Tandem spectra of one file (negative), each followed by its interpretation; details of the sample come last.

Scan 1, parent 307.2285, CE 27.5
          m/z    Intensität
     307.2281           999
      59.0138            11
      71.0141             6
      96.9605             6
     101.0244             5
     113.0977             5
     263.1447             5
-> Best ion formula, uncertain: C19H31O3-.
Peaks:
- m/z 307.2281 precursor
- m/z 113.0977 C7H13O- loss of C12H18O2
- m/z 101.0244 C4H5O3-
- m/z 71.0141 C3H3O2-
- m/z 59.0138 C2H3O2-

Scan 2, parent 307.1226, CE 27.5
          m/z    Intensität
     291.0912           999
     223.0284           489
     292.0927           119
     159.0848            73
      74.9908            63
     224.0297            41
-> Formula candidates: C13H23O6S- (score 0.75, explains 82%). If right, neutral C13H24O6S, [M-H]-. If C13H23O6S-: assigned ions: 291.0912 C12H19O6S-, 223.0284 C7H11O6S-, 159.0848 C8H15OS-, 74.9908 C2H3OS-. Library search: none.

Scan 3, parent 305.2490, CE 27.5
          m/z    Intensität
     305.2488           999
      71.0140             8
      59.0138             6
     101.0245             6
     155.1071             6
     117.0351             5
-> A weak lead: FA 20:3, C20H34O2, [M-H]-.
Peaks:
- m/z 305.2488 precursor
- m/z 155.1071 C9H15O2- loss of C11H18
- m/z 117.0351 C8H5O- loss of C12H28O
- m/z 71.0140 C3H3O2-
- m/z 59.0138 C2H3O2-

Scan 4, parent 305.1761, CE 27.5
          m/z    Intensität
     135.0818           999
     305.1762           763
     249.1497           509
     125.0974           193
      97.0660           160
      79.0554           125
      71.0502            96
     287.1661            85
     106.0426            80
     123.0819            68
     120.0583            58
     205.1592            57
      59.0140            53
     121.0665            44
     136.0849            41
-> A weak lead: FA 18:5;O2, C18H26O4, [M-H]-.
Peaks:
- m/z 305.1762 precursor
- m/z 287.1661 C18H23O3- loss of H2O
- m/z 249.1497 C15H21O3- loss of C3H4O
- m/z 205.1592 C14H21O- loss of C4H4O3
- m/z 135.0818 C9H11O- loss of C9H14O3
- m/z 125.0974 C8H13O- loss of C10H12O3
- m/z 123.0819 C8H11O- loss of C10H14O3
- m/z 121.0665 C8H9O- loss of C10H16O3
- m/z 97.0660 C6H9O-
- m/z 79.0554 C6H7-
- m/z 71.0502 C4H7O-
- m/z 59.0140 C2H3O2-

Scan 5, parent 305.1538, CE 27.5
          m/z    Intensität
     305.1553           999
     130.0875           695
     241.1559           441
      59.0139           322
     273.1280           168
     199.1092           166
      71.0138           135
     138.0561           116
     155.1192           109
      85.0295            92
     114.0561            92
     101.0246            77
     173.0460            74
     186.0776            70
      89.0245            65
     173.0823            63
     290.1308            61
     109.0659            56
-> Mass differences fit CH4O to 273.1280. Small ions: 173.0823 C8H13O4-, 155.1192 C8H15N2O-, 130.0875 C6H12NO2-, 114.0561 C5H8NO2-, 109.0659 C7H9O-, 101.0246 C4H5O3-, 89.0245 C3H5O3-, 85.0295 C4H5O2-, 71.0138 C3H3O2-, 59.0139 C2H3O2-. Formula candidates: C13H25N2O4S- (score 0.44, explains 96%). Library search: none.

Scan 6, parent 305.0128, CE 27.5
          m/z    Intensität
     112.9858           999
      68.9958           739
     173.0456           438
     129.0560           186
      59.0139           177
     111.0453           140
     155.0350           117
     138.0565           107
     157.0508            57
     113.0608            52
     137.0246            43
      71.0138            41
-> Small ions: 59.0139 C2H3O2-. No formula scored well. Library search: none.

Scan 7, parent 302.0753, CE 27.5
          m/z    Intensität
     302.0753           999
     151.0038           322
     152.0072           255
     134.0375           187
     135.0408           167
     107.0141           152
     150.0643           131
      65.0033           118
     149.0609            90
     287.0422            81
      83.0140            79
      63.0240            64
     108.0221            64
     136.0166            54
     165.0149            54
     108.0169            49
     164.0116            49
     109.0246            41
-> Small ions: 83.0140 C4H3O2-, 63.0240 C5H3-. No formula scored well. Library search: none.

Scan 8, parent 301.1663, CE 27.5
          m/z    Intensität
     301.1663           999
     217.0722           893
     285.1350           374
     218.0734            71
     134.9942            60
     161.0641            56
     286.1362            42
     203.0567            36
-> Formula candidates: C15H25O6- (score 0.65, explains 52%). If right, neutral C15H26O6, [M-H]-. If C15H25O6-: fragment formulas: 285.1350 C14H21O6-, 217.0722 C9H13O6-, 203.0567 C8H11O6-, 134.9942 C3H3O6-. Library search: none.

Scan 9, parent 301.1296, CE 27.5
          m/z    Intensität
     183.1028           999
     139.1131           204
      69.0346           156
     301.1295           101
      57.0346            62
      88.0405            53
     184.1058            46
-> Best ion formula, uncertain: C14H21O7-.
Peaks:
- m/z 301.1295 precursor
- m/z 183.1028 C10H15O3- loss of C4H6O4
- m/z 139.1131 C9H15O- loss of C5H6O6
- m/z 69.0346 C4H5O-
- m/z 57.0346 C3H5O-

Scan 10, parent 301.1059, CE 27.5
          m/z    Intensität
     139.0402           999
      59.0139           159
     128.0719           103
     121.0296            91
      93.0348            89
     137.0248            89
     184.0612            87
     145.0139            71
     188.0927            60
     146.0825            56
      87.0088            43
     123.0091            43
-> Small ions: 146.0825 C6H12NO3-, 139.0402 C7H7O3-, 128.0719 C6H10NO2-, 93.0348 C6H5O-, 59.0139 C2H3O2-. No formula scored well. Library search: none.

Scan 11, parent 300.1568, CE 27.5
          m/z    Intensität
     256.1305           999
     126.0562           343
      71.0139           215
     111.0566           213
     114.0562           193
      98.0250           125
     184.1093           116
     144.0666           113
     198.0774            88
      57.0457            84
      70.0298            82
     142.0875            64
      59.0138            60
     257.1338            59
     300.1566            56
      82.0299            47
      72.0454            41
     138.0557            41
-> C13H22N3O5-; most likely C13H23N3O5 as [M-H]-. No structure assigned.
Peaks:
- m/z 300.1566 precursor
- m/z 256.1305 C11H18N3O4- loss of C2H4O
- m/z 198.0774 C9H12NO4- loss of C4H10N2O
- m/z 184.1093 C8H14N3O2- loss of C5H8O3
- m/z 144.0666 C6H10NO3- loss of C7H12N2O2
- m/z 142.0875 C7H12NO2- loss of C6H10N2O3
- m/z 138.0557 C7H8NO2- loss of C6H14N2O3
- m/z 126.0562 C6H8NO2- loss of C7H14N2O3
- m/z 114.0562 C5H8NO2- loss of C8H14N2O3
- m/z 111.0566 C5H7N2O- loss of C8H15NO4
- m/z 98.0250 C4H4NO2-
- m/z 82.0299 C4H4NO-
- m/z 72.0454 C3H6NO-
- m/z 71.0139 C3H3O2-
- m/z 70.0298 C3H4NO-
- m/z 59.0138 C2H3O2-
- m/z 57.0457 C2H5N2-

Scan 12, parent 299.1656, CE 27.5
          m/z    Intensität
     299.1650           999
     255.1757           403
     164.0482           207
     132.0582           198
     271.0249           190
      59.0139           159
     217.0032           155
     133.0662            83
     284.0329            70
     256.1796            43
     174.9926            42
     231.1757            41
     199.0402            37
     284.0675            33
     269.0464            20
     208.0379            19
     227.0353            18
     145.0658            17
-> Tentatively CC(C)=CCCC(C)=CCc1cc(C=CC(=O)O)ccc1O or a related isomer (C19H24O3, [M-H]-).
Peaks:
- m/z 299.1650 precursor
- m/z 255.1757 C18H23O- loss of CO2
- m/z 199.0402 C12H7O3- loss of C7H16
- m/z 164.0482 C9H8O3-•
- m/z 145.0658 C10H9O- loss of C9H14O2
- m/z 133.0662 C9H9O- loss of C10H14O2
- m/z 132.0582 C9H8O-•
- m/z 59.0139 C2H3O2-
Possible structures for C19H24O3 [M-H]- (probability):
- 0.38 CC(C)=CCCC(C)=CCc1cc(C=CC(=O)O)ccc1O
- 0.62 other

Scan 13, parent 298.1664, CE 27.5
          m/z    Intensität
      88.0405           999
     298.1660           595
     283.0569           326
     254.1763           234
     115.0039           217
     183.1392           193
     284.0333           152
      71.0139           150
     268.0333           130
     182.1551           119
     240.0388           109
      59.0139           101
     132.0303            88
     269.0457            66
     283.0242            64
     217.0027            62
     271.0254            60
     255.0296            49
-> A weak lead: FA 11:1 amide of aspartic acid, C15H25NO5, [M-H]-.
Peaks:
- m/z 298.1660 precursor
- m/z 254.1763 C14H24NO3- loss of CO2
- m/z 183.1392 C11H19O2- loss of C4H5NO3
- m/z 182.1551 C11H20NO- loss of C4H4O4
- m/z 132.0303 C4H6NO4- loss of C11H18O
- m/z 115.0039 C4H3O4- loss of C11H21NO
- m/z 88.0405 C3H6NO2-
- m/z 71.0139 C3H3O2-
- m/z 59.0139 C2H3O2-

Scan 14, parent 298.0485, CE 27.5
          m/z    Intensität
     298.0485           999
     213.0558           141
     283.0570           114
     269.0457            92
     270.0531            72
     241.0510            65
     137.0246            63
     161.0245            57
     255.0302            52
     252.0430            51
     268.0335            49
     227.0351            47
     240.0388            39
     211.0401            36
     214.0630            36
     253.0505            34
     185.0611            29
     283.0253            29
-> Mass differences fit CO to 270.0531, CH2O2 to 252.0430. No formula scored well. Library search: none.

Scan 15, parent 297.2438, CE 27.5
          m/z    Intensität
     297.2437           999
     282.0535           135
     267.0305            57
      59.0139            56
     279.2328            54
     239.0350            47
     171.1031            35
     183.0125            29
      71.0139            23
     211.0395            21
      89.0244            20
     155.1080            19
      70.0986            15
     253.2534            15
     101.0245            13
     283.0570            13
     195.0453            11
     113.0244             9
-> Composition C18H33O3-; not identified further.

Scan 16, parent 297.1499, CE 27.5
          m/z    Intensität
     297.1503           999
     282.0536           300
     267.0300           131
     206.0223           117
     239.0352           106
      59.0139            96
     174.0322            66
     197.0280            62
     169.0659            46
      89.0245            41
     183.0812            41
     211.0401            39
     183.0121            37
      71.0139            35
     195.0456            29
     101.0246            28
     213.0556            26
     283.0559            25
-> Best ion formula, uncertain: C19H21O3-.

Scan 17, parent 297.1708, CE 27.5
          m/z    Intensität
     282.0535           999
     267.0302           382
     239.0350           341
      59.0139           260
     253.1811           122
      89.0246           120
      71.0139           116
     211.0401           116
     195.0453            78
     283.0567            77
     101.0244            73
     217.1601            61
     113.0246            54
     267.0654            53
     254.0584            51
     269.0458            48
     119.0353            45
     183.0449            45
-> Best ion formula, uncertain: C16H25O5-. Some main peaks are unassigned, so the spectrum may be mixed.

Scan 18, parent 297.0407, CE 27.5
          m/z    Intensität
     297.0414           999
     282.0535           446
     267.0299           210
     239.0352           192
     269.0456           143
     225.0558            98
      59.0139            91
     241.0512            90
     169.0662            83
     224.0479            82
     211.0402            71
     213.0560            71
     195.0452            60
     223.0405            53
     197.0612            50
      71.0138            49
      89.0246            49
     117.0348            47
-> C16H9O6-; most likely C16H10O6 as [M-H]-. No structure assigned.
Peaks:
- m/z 297.0414 precursor
- m/z 269.0456 C15H9O5- loss of CO
- m/z 241.0512 C14H9O4- loss of C2O2
- m/z 225.0558 C14H9O3- loss of C2O3
- m/z 224.0479 C14H8O3-•
- m/z 213.0560 C13H9O3- loss of C3O3
- m/z 211.0402 C13H7O3- loss of C3H2O3
- m/z 197.0612 C13H9O2- loss of C3O4
- m/z 195.0452 C13H7O2- loss of C3H2O4
- m/z 117.0348 C8H5O- loss of C8H4O5
Possible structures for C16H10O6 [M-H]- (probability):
- 0.09 Irilone, O=c1c(-c2ccc(O)cc2)coc2cc3c(c(O)c12)OCO3
- 0.03 8,9-dihydroxy-7-phenyl-[1,3]dioxolo[4,5-g]chromen-6-one, O=c1oc2cc3c(c(O)c2c(O)c1-c1ccccc1)OCO3
- 0.88 other

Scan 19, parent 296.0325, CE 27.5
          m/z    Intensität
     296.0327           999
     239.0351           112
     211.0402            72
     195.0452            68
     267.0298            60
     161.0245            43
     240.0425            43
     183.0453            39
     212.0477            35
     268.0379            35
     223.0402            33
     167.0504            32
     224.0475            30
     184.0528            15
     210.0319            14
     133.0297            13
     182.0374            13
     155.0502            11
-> Mass differences fit CO to 268.0379, C3H2O3 to 210.0319. No formula scored well. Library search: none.

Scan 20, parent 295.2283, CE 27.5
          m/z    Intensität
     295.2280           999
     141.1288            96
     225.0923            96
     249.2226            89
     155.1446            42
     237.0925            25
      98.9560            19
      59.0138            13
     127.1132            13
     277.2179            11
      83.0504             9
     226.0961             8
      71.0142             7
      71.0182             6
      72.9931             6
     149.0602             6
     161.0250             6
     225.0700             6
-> Composition C18H31O3-; not identified further. Class: Fatty Acyls.
Peaks:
- m/z 295.2280 precursor
- m/z 277.2179 C18H29O2- loss of H2O
- m/z 249.2226 C17H29O- loss of CH2O2
- m/z 155.1446 C10H19O- loss of C8H12O2
- m/z 149.0602 C9H9O2- loss of C9H22O
- m/z 141.1288 C9H17O- loss of C9H14O2
- m/z 127.1132 C8H15O- loss of C10H16O2
- m/z 83.0504 C5H7O-
- m/z 72.9931 C2HO3-
- m/z 71.0142 C3H3O2-
- m/z 59.0138 C2H3O2-

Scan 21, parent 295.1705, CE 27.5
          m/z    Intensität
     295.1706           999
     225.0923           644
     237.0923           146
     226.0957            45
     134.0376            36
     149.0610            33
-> Likely 3-methoxy-5-(2-phenylethyl)-2-prenylphenol, COc1cc(CCc2ccccc2)cc(O)c1CC=C(C)C (C20H24O2, [M-H]-). Class: Stilbenes.
Peaks:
- m/z 295.1706 precursor
- m/z 237.0923 C16H13O2- loss of C4H10
- m/z 225.0923 C15H13O2- (*c1c(O)cc(CCc2ccccc2)cc1OC)
- m/z 149.0610 C9H9O2- loss of C11H14
Possible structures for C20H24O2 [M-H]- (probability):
- 0.83 3-methoxy-5-(2-phenylethyl)-2-prenylphenol, COc1cc(CCc2ccccc2)cc(O)c1CC=C(C)C
- 0.04 COc1cc(O)c(CC=C(C)C)c(CCc2ccccc2)c1
- 0.13 other

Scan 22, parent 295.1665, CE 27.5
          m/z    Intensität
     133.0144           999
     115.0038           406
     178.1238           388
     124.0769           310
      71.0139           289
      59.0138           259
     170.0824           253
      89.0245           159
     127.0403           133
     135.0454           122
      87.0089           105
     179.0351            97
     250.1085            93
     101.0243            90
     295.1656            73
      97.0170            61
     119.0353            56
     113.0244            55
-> Small ions: 170.0824 C8H12NO3-, 127.0403 C6H7O3-, 124.0769 C7H10NO-, 119.0353 C4H7O4-, 115.0038 C4H3O4-, 113.0244 C5H5O3-, 101.0243 C4H5O3-, 89.0245 C3H5O3-, 87.0089 C3H3O3-, 71.0139 C3H3O2-, 59.0138 C2H3O2-. Often a marker: 89.0245 (lactate); isomers are possible. No formula scored well. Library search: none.

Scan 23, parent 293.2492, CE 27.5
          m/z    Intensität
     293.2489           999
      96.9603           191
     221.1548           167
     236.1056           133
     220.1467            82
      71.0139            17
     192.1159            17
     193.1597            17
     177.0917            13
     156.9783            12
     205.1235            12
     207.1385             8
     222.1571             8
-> Best ion formula, uncertain: C19H33O2-.

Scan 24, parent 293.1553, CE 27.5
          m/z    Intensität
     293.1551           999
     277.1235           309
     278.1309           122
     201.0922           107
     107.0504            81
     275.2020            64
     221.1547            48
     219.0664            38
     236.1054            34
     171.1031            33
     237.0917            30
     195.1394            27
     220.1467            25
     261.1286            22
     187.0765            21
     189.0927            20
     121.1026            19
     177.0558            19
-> Formula candidates: C20H21O2- (score 0.86, explains 70%). If right, neutral C20H22O2, [M-H]-. If C20H21O2-: peaks explained: 277.1235 C19H17O2-, 261.1286 C19H17O-, 237.0917 C16H13O2-, 201.0922 C13H13O2-, 189.0927 C12H13O2-, 187.0765 C12H11O2-, 121.1026 C9H13-, 107.0504 C7H7O-. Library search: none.

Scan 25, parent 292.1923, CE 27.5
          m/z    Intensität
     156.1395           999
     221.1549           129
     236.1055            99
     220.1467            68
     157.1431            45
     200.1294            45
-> Likely Nonivamide, CCCCCCCCC(=O)NCc1ccc(O)c(OC)c1 (C17H27NO3, [M-H]-). Class: Phenols.
Peaks:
- m/z 221.1549 C14H21O2- loss of C3H5NO
- m/z 200.1294 C10H18NO3- loss of C7H8
- m/z 156.1395 C9H18NO- (*NC(=O)CCCCCCCC)
Possible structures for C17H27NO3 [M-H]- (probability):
- 0.74 Nonivamide, CCCCCCCCC(=O)NCc1ccc(O)c(OC)c1
- 0.16 Nordihydrocapsaicin, COc1cc(CNC(=O)CCCCCC(C)C)ccc1O
- 0.10 other

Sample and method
Source given for the study: Amorpha fruticosa
Mass spectrometer: Q Exactive
Project: Reference metabolome of Amorpha fruticosa, several tissues, redundant spectra removed
